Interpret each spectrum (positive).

add_spectrum(spectrum_id="S1", prec_mz=516.3034, charge="1+", mzs=np.array([69.0338,70.0654,72.0811,86.0965,87.0441,89.0598,99.0441,111.0442,133.0862,155.0703]), intensities=np.array([17.5,10.8,13.5,14.9,44.9,100.0,36.2,24.8,56.6,22.3]), annotation=["C4H5O+","","","","C4H7O2+","C4H9O2+","C5H7O2+","C6H7O2+","C6H13O3+","C8H11O3+"])
Call: Tentative composition C22H46NO12+. tR 2.6 min.
Possible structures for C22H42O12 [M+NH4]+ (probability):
- OCCOCCOCCOCCOC1COC2C(OCCOCCOCCOCCO)COC12: 0.28
- O=C(CCCCC(=O)OCCOCCOCCOCCO)OCCOCCOCCOCCO: 0.06
- OCCOCCOCCOCCOCCOC1COC2C(OCCOCCOCCO)COC12 (in silico): 0.03
- other: 0.63

add_spectrum(spectrum_id="S2", prec_mz=309.1819, charge="1+", mzs=np.array([70.0654,84.0810,86.0965,118.0686,129.0548,139.0393,181.0497,209.1286,217.0972,309.1813]), intensities=np.array([41.7,16.4,14.0,14.4,20.0,100.0,82.4,14.6,43.0,75.0]), annotation=["C4H8N+","C5H10N+","C5H12N+","","C6H9O3+","C7H7O3+","C9H9O4+","C11H17N2O2+","","C16H25N2O4+ precursor"])
Call: Tentative composition C16H25N2O4+. This scan alone may not settle the call. tR 2.4 min.

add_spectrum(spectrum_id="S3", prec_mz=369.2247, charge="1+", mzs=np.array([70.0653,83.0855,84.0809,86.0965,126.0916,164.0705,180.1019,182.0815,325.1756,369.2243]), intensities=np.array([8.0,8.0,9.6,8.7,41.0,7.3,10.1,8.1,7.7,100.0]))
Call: Low-mass fragments fit 126.0916 C7H12NO+, 86.0965 C5H12N+, 84.0809 C5H10N+, 83.0855 C6H11+, 70.0653 C4H8N+. No formula scored well. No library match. tR 2.7 min.

add_spectrum(spectrum_id="S4", prec_mz=311.1609, charge="1+", mzs=np.array([71.0858,99.0804,125.0963,141.0661,142.0692,194.1177,267.1699,293.1496,294.1538,311.1602]), intensities=np.array([6.8,2.7,0.8,24.0,1.6,1.8,1.5,7.3,1.3,100.0]), annotation=["C5H11+","C6H11O+","","C6H9N2O2+","","C11H16NO2+","C14H23N2O3+","C15H21N2O4+","","C15H23N2O5+ precursor"])
Call: Tentative composition C15H23N2O5+. This scan alone may not settle the call. tR 2.6 min.
Possible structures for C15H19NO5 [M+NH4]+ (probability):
- 2-(2-phenylbutanoylamino)pentanedioic acid, CCC(C(=O)NC(CCC(=O)O)C(=O)O)c1ccccc1: 0.10
- 2-(4-phenylbutanoylamino)pentanedioic acid, O=C(O)CCC(NC(=O)CCCc1ccccc1)C(=O)O: 0.07
- other: 0.83

add_spectrum(spectrum_id="S5", prec_mz=388.2542, charge="1+", mzs=np.array([87.0441,89.0597,90.0631,133.0862,134.0895,177.1123,221.1383,283.1750,371.2275,372.2310]), intensities=np.array([3.7,100.0,4.5,63.3,4.3,14.1,2.2,2.8,16.0,3.2]), annotation=["","C4H9O2+ (*CCOCCO)","","C6H13O3+ (*CCOCCOCCO)","","C8H17O4+ (*CCOCCOCCOCCO)","","","C16H35O9+",""])
Call: Likely Octaethylene glycol, OCCOCCOCCOCCOCCOCCOCCOCCO (C16H34O9, [M+NH4]+). tR 2.4 min.
Possible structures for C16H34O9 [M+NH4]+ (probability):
- Octaethylene glycol, OCCOCCOCCOCCOCCOCCOCCOCCO: 0.89
- other: 0.11

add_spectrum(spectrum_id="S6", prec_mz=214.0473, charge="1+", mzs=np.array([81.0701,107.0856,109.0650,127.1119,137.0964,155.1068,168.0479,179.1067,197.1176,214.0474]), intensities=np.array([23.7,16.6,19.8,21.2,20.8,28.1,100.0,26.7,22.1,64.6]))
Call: Tentative composition C10H9NNaO3+. Another ion of the same compound would help confirm this. Some main peaks are unassigned, so the spectrum may be mixed. tR 2.4 min.

add_spectrum(spectrum_id="S7", prec_mz=225.1105, charge="1+", mzs=np.array([93.0699,99.0441,119.0857,121.1013,123.0806,133.1015,149.0963,151.1120,209.1538,225.1098]), intensities=np.array([20.8,59.7,26.2,27.2,61.4,26.2,24.8,22.5,22.9,100.0]), annotation=["C7H9+","C5H7O2+","C9H11+","C9H13+","C8H11O+","C10H13+","C10H13O+","C10H15O+","","C10H18NaO4+ precursor"])
Call: Tentative composition C10H18NaO4+. This spectrum alone may not be enough to confirm it. tR 2.5 min.

add_spectrum(spectrum_id="S8", prec_mz=193.1229, charge="1+", mzs=np.array([91.0542,105.0700,107.0856,131.0859,133.1015,134.1047,147.1170,170.9731,175.1120,193.1228]), intensities=np.array([10.0,15.8,18.3,8.5,100.0,11.6,41.9,9.5,10.6,22.8]), annotation=["C7H7+","C8H9+","C8H11+","C10H11+","C10H13+","","C11H15+","","C12H15O+","C12H17O2+ precursor"])
Call: C12H17O2+; most likely C12H16O2 as [M+H]+. No structure assigned. tR 2.5 min.

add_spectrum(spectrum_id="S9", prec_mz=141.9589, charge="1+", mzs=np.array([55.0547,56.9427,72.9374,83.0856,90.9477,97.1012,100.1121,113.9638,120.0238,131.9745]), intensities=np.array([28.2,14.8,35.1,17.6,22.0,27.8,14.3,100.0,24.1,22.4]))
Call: Likely iron adduct ion: FeC3H4NO2+. tR 2.7 min.

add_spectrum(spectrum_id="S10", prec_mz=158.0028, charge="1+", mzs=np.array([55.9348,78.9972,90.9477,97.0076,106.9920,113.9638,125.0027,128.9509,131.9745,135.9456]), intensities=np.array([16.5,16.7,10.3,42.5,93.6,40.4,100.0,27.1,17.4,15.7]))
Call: Likely iron adduct ion: FeC5H10O2+. This scan alone may not settle the call. tR 2.7 min.

add_spectrum(spectrum_id="S11", prec_mz=231.1228, charge="1+", mzs=np.array([83.0856,93.0699,111.0805,133.1013,135.1170,157.0860,175.0967,184.1699,213.1123,231.1228]), intensities=np.array([36.9,11.2,20.9,11.0,100.0,15.2,22.1,39.7,18.5,16.6]), annotation=["C6H11+","C7H9+","C7H11O+","C10H13+","C10H15+","C8H13O3+","C8H15O4+","","C11H17O4+","C11H19O5+ precursor"])
Call: C11H19O5+; most likely C11H18O5 as [M+H]+. No structure assigned. tR 2.6 min.
Possible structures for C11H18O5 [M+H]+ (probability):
- 8-(oxiran-2-ylmethoxy)-8-oxooctanoic acid, O=C(O)CCCCCCC(=O)OCC1CO1: 0.20
- other: 0.80

add_spectrum(spectrum_id="S12", prec_mz=556.3245, charge="1+", mzs=np.array([70.0654,72.0810,86.0965,98.0601,114.1027,115.0867,131.1294,181.0497,513.3196,556.3254]), intensities=np.array([21.0,51.1,18.0,11.2,61.9,13.7,19.2,100.0,11.4,13.6]), annotation=["C4H8N+","C4H10N+","C5H12N+","C5H8NO+","C5H12N3+","C5H11N2O+","C5H15N4+","C9H9O4+","C27H41N6O4+","C28H42N7O5+ precursor"])
Call: C28H42N7O5+; most likely C28H41N7O5 as [M+H]+. No structure assigned. This scan alone may not settle the call. tR 2.7 min.

add_spectrum(spectrum_id="S13", prec_mz=344.2549, charge="1+", mzs=np.array([72.0810,86.0965,140.0167,185.1651,199.1809,204.0632,211.0757,213.1599,259.1079,327.0979]), intensities=np.array([45.5,100.0,8.4,59.2,12.6,12.8,7.3,20.7,9.3,8.0]), annotation=["C4H10N+","C5H12N+","","C10H21N2O+","C11H23N2O+","","","C11H21N2O2+","",""])
Call: [M+H]+ of C17H33N3O4; a weak lead is Val-Leu-Ile, CCC(C)C(NC(=O)C(CC(C)C)NC(=O)C(N)C(C)C)C(=O)O or something close to it. Likely class: Polypeptides. tR 2.7 min.
Possible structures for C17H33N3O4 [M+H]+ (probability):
- Val-Ile-Ile, CCC(C)C(NC(=O)C(NC(=O)C(N)C(C)C)C(C)CC)C(=O)O: 0.06
- Val-Ile-Leu, CCC(C)C(NC(=O)C(N)C(C)C)C(=O)NC(CC(C)C)C(=O)O: 0.04
- Val-Leu-Ile, CCC(C)C(NC(=O)C(CC(C)C)NC(=O)C(N)C(C)C)C(=O)O: 0.03
- other: 0.87

add_spectrum(spectrum_id="S14", prec_mz=349.1750, charge="1+", mzs=np.array([70.0655,72.0810,149.0598,160.0755,187.0760,249.1235,290.1503,297.1120,332.1603,349.1758]), intensities=np.array([9.3,10.9,17.9,7.7,7.6,26.1,29.1,21.4,7.6,100.0]), annotation=["C4H8N+","C4H10N+","C9H9O2+","C10H10NO+","C12H11O2+","C13H17N2O3+","C17H22O4+•","","","C18H25N2O5+ precursor"])
Call: Tentative composition C18H25N2O5+. This scan alone may not settle the call. tR 2.6 min.

add_spectrum(spectrum_id="S15", prec_mz=267.1570, charge="1+", mzs=np.array([99.0440,111.0805,121.1013,149.0962,213.1122,231.1228,231.1380,249.1117,249.1475,267.1566]), intensities=np.array([4.4,3.3,3.3,3.3,7.3,6.4,4.3,10.4,5.0,100.0]), annotation=["C5H7O2+","C7H11O+","C9H13+","C10H13O+","","","","","C13H22NaO3+","C13H24NaO4+ precursor"])
Call: C13H24NaO4+; most likely C13H24O4 as [M+Na]+. No structure assigned. This scan alone may not settle the call. tR 2.6 min.

add_spectrum(spectrum_id="S16", prec_mz=428.2043, charge="1+", mzs=np.array([60.0812,70.0654,72.0811,86.0965,104.1070,105.1104,125.0000,184.0736,185.0768,428.2045]), intensities=np.array([5.7,5.5,6.1,25.9,91.0,4.7,5.3,100.0,5.0,13.0]), annotation=["C3H10N+","C4H8N+","C4H10N+","C5H12N+","C5H14NO+","","C2H6O4P+","C5H15NO4P+","","C17H35NO9P+ precursor"])
Call: Likely the lipid LPC 9:1;O2 (C17H34NO9P, [M+H]+). tR 2.6 min.

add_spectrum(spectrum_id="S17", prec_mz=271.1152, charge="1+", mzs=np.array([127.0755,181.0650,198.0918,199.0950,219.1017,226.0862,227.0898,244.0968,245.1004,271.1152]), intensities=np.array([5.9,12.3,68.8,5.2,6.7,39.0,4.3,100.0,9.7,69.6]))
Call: Ion formula C11H20NaO6+; adduct and structure open. Another ion of the same compound would help confirm this. Some main peaks are unassigned, so the spectrum may be mixed. tR 2.6 min.

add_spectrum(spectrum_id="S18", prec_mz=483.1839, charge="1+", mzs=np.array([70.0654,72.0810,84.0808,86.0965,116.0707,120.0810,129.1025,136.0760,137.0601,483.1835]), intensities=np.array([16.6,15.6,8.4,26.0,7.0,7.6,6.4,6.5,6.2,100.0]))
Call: Low-mass fragments fit 136.0760 C8H10NO+, 129.1025 C6H13N2O+, 120.0810 C8H10N+, 116.0707 C5H10NO2+, 86.0965 C5H12N+, 84.0808 C5H10N+, 72.0810 C4H10N+, 70.0654 C4H8N+. Formula candidates: C19H27N6O9+, score 0.08. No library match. tR 2.6 min.

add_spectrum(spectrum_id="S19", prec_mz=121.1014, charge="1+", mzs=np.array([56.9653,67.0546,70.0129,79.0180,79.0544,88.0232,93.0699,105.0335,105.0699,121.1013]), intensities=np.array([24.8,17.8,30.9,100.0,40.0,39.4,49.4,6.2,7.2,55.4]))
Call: Ion formula C9H13+; adduct and structure open. This scan alone may not settle the call. Some main peaks are unassigned, so the spectrum may be mixed. tR 2.6 min.

add_spectrum(spectrum_id="S20", prec_mz=459.2239, charge="1+", mzs=np.array([60.0560,72.0810,97.0760,114.1027,123.0442,131.1294,241.0859,283.0963,319.1763,459.2236]), intensities=np.array([15.5,72.1,17.1,100.0,10.1,43.3,9.2,12.0,7.0,48.5]), annotation=["","C4H10N+","C5H9N2+","C5H12N3+","C7H7O2+","C5H15N4+","C15H13O3+","C17H15O4+","C16H23N4O3+","C23H31N4O6+ precursor"])
Call: C23H31N4O6+; most likely C23H30N4O6 as [M+H]+. No structure assigned. tR 2.7 min.

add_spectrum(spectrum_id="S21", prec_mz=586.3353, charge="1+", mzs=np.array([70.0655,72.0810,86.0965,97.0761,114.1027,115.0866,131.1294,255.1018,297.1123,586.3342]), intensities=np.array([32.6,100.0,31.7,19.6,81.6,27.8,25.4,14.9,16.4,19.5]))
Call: Low-mass fragments fit 131.1294 C5H15N4+, 115.0866 C5H11N2O+, 114.1027 C5H12N3+, 97.0761 C5H9N2+, 86.0965 C5H12N+, 72.0810 C4H10N+, 70.0655 C4H8N+. No formula scored well. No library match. tR 2.7 min.

add_spectrum(spectrum_id="S22", prec_mz=267.1205, charge="1+", mzs=np.array([83.0857,157.0859,167.1067,175.0968,213.1124,231.1228,231.1380,249.1118,249.1480,267.1205]), intensities=np.array([8.2,7.7,8.8,11.0,17.3,21.0,8.7,12.2,10.6,100.0]), annotation=["C6H11+","C8H13O3+","C10H15O2+","C8H15O4+","C11H17O4+","C11H19O5+","","","","C12H20NaO5+ precursor"])
Call: C12H20NaO5+; most likely C12H20O5 as [M+Na]+. No structure assigned. tR 2.6 min.

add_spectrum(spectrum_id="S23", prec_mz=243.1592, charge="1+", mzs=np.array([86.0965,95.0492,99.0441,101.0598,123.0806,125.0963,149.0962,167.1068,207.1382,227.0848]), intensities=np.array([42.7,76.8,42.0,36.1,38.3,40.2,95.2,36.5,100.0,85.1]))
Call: Losses from the precursor: 2 H2O to 207.1382. Low-mass fragments fit 125.0963 C8H13O+, 123.0806 C8H11O+, 101.0598 C5H9O2+, 99.0441 C5H7O2+, 95.0492 C6H7O+, 86.0965 C5H12N+. No formula scored well. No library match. tR 2.4 min.

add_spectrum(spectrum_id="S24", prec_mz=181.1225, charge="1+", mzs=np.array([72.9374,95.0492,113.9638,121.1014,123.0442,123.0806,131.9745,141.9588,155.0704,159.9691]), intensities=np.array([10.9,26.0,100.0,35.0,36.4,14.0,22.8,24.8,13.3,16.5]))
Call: C11H17O2+; most likely C11H16O2 as [M+H]+. No structure assigned. Some main peaks are unassigned, so the spectrum may be mixed. tR 2.6 min.

add_spectrum(spectrum_id="S25", prec_mz=231.1703, charge="1+", mzs=np.array([55.0547,72.0811,86.0965,132.1021,179.1069,196.1337,214.1440,214.1803,215.1277,231.1702]), intensities=np.array([6.2,100.0,70.1,7.3,6.2,12.1,17.4,5.6,6.2,6.9]), annotation=["C4H7+","C4H10N+","C5H12N+","C6H14NO2+","","C11H18NO2+","C11H20NO3+","","","C11H23N2O3+ precursor"])
Call: C11H23N2O3+; most likely C11H22N2O3 as [M+H]+. No structure assigned. Likely class: Carboxylic acids and derivatives. tR 2.5 min.
Possible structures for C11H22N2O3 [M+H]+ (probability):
- Valylleucine, CC(C)CC(NC(=O)C(N)C(C)C)C(=O)O: 0.17
- ValylIsoleucine, CCC(C)C(NC(=O)C(N)C(C)C)C(=O)O: 0.11
- other: 0.72

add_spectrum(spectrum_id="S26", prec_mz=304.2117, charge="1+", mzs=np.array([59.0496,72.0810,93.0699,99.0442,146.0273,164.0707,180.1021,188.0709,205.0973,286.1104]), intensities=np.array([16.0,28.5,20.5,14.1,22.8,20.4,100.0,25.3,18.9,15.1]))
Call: Tentative composition C15H30NO5+. This scan alone may not settle the call. Some main peaks are unassigned, so the spectrum may be mixed. tR 2.7 min.

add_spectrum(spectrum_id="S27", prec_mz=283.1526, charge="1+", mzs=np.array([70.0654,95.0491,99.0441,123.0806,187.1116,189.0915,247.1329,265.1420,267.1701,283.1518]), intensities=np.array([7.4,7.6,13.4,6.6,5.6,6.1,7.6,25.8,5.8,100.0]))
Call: Losses from the precursor: H2O to 265.1420, 2 H2O to 247.1329. Low-mass fragments fit 123.0806 C8H11O+, 99.0441 C5H7O2+, 95.0491 C6H7O+, 70.0654 C4H8N+. No formula scored well. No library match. tR 2.5 min.

add_spectrum(spectrum_id="S28", prec_mz=167.1068, charge="1+", mzs=np.array([81.0700,84.9598,93.0699,102.9703,107.0856,109.0649,121.1013,149.0962,150.0996,167.1068]), intensities=np.array([12.7,100.0,9.8,13.8,56.8,31.8,16.8,61.3,8.1,44.9]), annotation=["C6H9+","","C7H9+","","C8H11+","C7H9O+","C9H13+","C10H13O+","","C10H15O2+ precursor"])
Call: Ion formula C10H15O2+; adduct and structure open. tR 2.6 min.

add_spectrum(spectrum_id="S29", prec_mz=432.2804, charge="1+", mzs=np.array([87.0441,89.0597,90.0631,131.0706,133.0862,134.0895,177.1123,221.1384,415.2537,416.2570]), intensities=np.array([5.5,100.0,4.6,2.2,58.5,4.4,12.7,2.3,8.1,1.7]), annotation=["C4H7O2+","C4H9O2+ (*CCOCCO)","","","C6H13O3+ (*CCOCCOCCO)","","C8H17O4+ (*CCOCCOCCOCCO)","","C18H39O10+",""])
Call: Likely Nonaethylene glycol, OCCOCCOCCOCCOCCOCCOCCOCCOCCO (C18H38O10, [M+NH4]+). Likely class: Organooxygen compounds. tR 2.5 min.
Possible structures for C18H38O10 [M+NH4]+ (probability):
- Nonaethylene glycol, OCCOCCOCCOCCOCCOCCOCCOCCOCCO: 0.88
- other: 0.12

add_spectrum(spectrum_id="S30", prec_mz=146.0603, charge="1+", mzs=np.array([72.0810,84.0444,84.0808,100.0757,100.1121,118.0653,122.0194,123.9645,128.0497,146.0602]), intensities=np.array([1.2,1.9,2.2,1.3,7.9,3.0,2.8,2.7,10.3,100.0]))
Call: Ion formula C9H8NO+; adduct and structure open. tR 2.4 min.

add_spectrum(spectrum_id="S31", prec_mz=354.1452, charge="1+", mzs=np.array([70.0654,86.0965,98.0965,130.0654,150.0550,152.0708,225.0870,275.1179,281.1284,293.1291]), intensities=np.array([37.9,99.2,68.4,64.6,100.0,78.8,59.1,41.3,53.9,32.5]), annotation=["C4H8N+","C5H12N+","C6H12N+","C9H8N+","C8H8NO2+","C8H10NO2+","C10H13N2O4+","C18H15N2O+","C17H17N2O2+","C18H17N2O2+"])
Call: C19H20N3O4+; most likely C19H19N3O4 as [M+H]+. No structure assigned. tR 2.5 min.
Possible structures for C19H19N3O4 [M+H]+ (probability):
- Cc1ncc(CO)c(C2NC(C(=O)O)Cc3c2[nH]c2ccccc32)c1O: 0.36
- Cc1ncc(CO)c(C=NC(Cc2c[nH]c3ccccc23)C(=O)O)c1O: 0.09
- O=C(O)C1=CC(=CC=NC(Cc2c[nH]c3ccccc23)C(=O)O)CCN1: 0.07
- other: 0.48

add_spectrum(spectrum_id="S32", prec_mz=171.1017, charge="1+", mzs=np.array([67.0546,71.0494,100.1121,107.0856,109.1013,111.0806,125.0963,143.1069,153.0911,154.1227]), intensities=np.array([26.2,28.5,100.0,52.1,54.0,35.6,78.3,87.3,33.6,33.4]), annotation=["C5H7+","C4H7O+","","C8H11+","C8H13+","C7H11O+","C8H13O+","C8H15O2+","C9H13O2+",""])
Call: C9H15O3+; most likely C9H14O3 as [M+H]+. No structure assigned. tR 2.6 min.

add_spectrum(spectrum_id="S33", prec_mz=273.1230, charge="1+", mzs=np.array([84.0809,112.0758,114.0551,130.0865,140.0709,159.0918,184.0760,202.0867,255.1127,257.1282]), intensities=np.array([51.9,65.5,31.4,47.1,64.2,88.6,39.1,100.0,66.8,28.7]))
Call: Losses from the precursor: H2O to 255.1127. Formula candidates: C15H17N2O3+, score 0.95. The first would be C15H16N2O3 as [M+H]+. Assuming C15H17N2O3+: main product ions: 255.1127 C15H15N2O2+, 202.0867 C12H12NO2+, 184.0760 C12H10NO+, 159.0918 C10H11N2+, 140.0709 C7H10NO2+, 130.0865 C6H12NO2+, 114.0551 C5H8NO2+, 112.0758 C6H10NO+, 84.0809 C5H10N+. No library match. tR 2.4 min.

add_spectrum(spectrum_id="S34", prec_mz=306.2278, charge="1+", mzs=np.array([70.0654,96.0443,101.0598,114.0552,116.0707,143.1069,149.0963,207.1382,225.1485,243.1589]), intensities=np.array([44.2,19.1,44.0,17.8,42.5,19.3,52.5,100.0,33.5,24.4]), annotation=["C4H8N+","C5H6NO+","C5H9O2+","C5H8NO2+","C5H10NO2+","C8H15O2+","C10H13O+","C13H19O2+","C13H21O3+","C13H23O4+"])
Call: Tentative composition C15H32NO5+. This scan alone may not settle the call. tR 2.4 min.

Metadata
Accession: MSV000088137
